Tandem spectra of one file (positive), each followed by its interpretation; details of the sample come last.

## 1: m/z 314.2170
59.0496 45 C3H7O+
70.0654 5
72.0812 7
86.0964 12
89.0597 61 C4H9O2+
99.0441 6 C5H7O2+
100.9969 5
103.0754 68 C5H11O2+
114.0663 100
120.0811 5
121.0651 7 C8H9O+
125.0965 5 C8H13O+
133.0862 33 C6H13O3+
134.1183 6
135.0805 5 C9H11O+
147.1016 22 C7H15O3+
149.0600 29 C9H9O2+
153.0785 5
166.0609 5
177.1123 13
193.0707 5
202.0242 5
253.0857 7
265.0412 7
270.1126 7
277.1914 7
297.1914 34 C13H29O7+
314.2155 11 C13H32NO7+ precursor
ID: The ion is C13H32NO7+. Observed at 144 s.

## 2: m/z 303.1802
69.0702 14 C5H9+
73.0651 12 C4H9O+
83.0492 7 C5H7O+
90.9767 8
97.0649 12 C6H9O+
99.0441 12 C5H7O2+
107.0856 9 C8H11+
115.0755 81 C6H11O2+
116.0789 6
119.0857 37 C9H11+
121.1013 7 C9H13+
127.0756 26 C7H11O2+
133.1014 6 C10H13+
141.0913 5 C8H13O2+
142.0865 10
145.1014 5 C11H13+
159.1169 59 C12H15+
160.1203 6
163.1120 12 C11H15O+
180.1020 6
181.1224 6 C11H17O2+
188.0921 13
189.1275 7 C13H17O+
203.1433 100 C14H19O+
204.1467 15
221.1536 16 C14H21O2+
231.1383 15 C15H19O2+
249.1482 14 C15H21O3+
ID: Likely formula C15H26O6 ([M+H]+, ion C15H27O6+). Observed at 170 s.

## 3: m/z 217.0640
71.0495 14 C4H7O+
72.0810 5 C4H10N+
84.0445 32 C4H6NO+
86.0602 4
102.0550 21 C4H8NO2+
111.0919 6 C6H11N2+
114.0373 6 C5H8NS+
118.0500 11 C4H8NO3+
121.0650 4
125.0237 6 C6H5O3+
130.0501 100 C5H8NO3+
136.9314 6
138.0915 4 C8H12NO+
148.0606 50
154.0864 4 C8H12NO2+
154.9320 5
154.9417 14
155.0817 19 C7H11N2O2+
156.0894 36
172.0426 4 C7H10NO2S+
172.1335 5
172.9433 4
172.9527 31
189.0695 63 C7H13N2O2S+
190.0729 6
190.9635 6
198.1129 7
217.0641 5 C8H13N2O3S+ precursor
ID: Ion formula probably C8H13N2O3S+. Observed at 44 s.

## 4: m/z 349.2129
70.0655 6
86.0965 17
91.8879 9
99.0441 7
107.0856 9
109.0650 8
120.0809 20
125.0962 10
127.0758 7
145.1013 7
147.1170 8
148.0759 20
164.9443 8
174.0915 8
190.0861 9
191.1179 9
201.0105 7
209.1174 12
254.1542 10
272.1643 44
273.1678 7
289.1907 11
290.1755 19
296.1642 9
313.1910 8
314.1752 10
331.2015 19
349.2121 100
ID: Precursor loses H2O to 331.2015, H2O + NH3 to 314.1752, 2 H2O to 313.1910. Tentative formulas, best first: C19H29N2O4+ 0.83. Top candidate: [M+H]+ of C19H28N2O4. Under C19H29N2O4+: assigned ions: 331.2015 C19H27N2O3+, 314.1752 C19H24NO3+, 313.1910 C19H25N2O2+, 296.1642 C19H22NO2+, 290.1755 C17H24NO3+, 289.1907 C17H25N2O2+, 272.1643 C17H22NO2+, 254.1542 C17H20NO+, 209.1174 C12H17O3+, 191.1179 C11H15N2O+, 190.0861 C11H12NO2+, 174.0915 C11H12NO+, 148.0759 C9H10NO+, 147.1170 C11H15+, 145.1013 C11H13+, 127.0758 C7H11O2+, 125.0962 C8H13O+, 120.0809 C8H10N+, 109.0650 C7H9O+, 107.0856 C8H11+, 99.0441 C5H7O2+, 86.0965 C5H12N+, 70.0655 C4H8N+. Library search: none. Observed at 161 s.

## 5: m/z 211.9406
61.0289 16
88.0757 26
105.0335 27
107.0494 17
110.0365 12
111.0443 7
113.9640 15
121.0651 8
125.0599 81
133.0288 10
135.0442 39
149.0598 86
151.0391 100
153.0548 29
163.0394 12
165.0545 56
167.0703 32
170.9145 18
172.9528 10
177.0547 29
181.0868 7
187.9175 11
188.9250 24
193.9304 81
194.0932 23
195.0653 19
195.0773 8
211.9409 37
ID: Precursor loses H2O to 193.9304, H3PO4 to 113.9640. No confident formula. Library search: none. Observed at 54 s.

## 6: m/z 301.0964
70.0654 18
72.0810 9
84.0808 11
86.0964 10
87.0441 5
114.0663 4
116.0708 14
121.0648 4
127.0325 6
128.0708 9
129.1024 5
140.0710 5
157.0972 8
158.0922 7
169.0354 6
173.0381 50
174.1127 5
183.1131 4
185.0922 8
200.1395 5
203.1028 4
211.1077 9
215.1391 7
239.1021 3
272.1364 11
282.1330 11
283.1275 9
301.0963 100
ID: Small ions: 174.1127 C8H16NO3+, 158.0922 C6H12N3O2+, 157.0972 C7H13N2O2+, 140.0710 C7H10NO2+, 129.1024 C6H13N2O+, 128.0708 C6H10NO2+, 121.0648 C8H9O+, 116.0708 C5H10NO2+, 114.0663 C4H8N3O+, 87.0441 C4H7O2+, 86.0964 C5H12N+, 84.0808 C5H10N+, 72.0810 C4H10N+, 70.0654 C4H8N+. Possible markers: 86.0964 (leucine or isoleucine immonium), 84.0808 (lysine or pipecolate immonium), 70.0654 (proline immonium). Tentative formulas, best first: C11H17N4O4S+ 0.34. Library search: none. Observed at 29 s.

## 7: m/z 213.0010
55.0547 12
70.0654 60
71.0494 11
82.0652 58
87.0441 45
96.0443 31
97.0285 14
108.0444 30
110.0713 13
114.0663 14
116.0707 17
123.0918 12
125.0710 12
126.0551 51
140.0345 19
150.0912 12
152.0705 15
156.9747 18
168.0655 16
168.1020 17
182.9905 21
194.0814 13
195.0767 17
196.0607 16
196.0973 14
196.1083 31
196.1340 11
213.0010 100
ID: Precursor loses CH2O to 182.9905. No confident formula. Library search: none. Observed at 18 s.

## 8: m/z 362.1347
86.0965 12 C5H12N+
91.8889 4
95.0604 24 C5H7N2+
132.1021 7 C6H14NO2+
164.0704 6 C9H10NO2+
200.1289 5
203.1030 3
258.1234 9 C14H16N3O2+
270.0872 78 C14H12N3O3+
271.0909 14
288.0978 43 C14H14N3O4+
289.1010 5
302.1134 100 C15H16N3O4+
303.1175 19
309.1809 9
330.1091 4 C16H16N3O5+
362.1349 5 C17H20N3O6+ precursor
ID: Likely formula C17H19N3O6 ([M+H]+, ion C17H20N3O6+). Observed at 66 s.
Possible structures for C17H19N3O6 [M+H]+ (probability): CON=C(C)c1cccc(Oc2nc(OC)cc(OC)n2)c1C(=O)OC (0.18) | COC(=O)CC1(C(=O)OC)NC(c2cccnc2)C2C(=O)N(C)C(=O)C21 (0.03) | something else (0.79)

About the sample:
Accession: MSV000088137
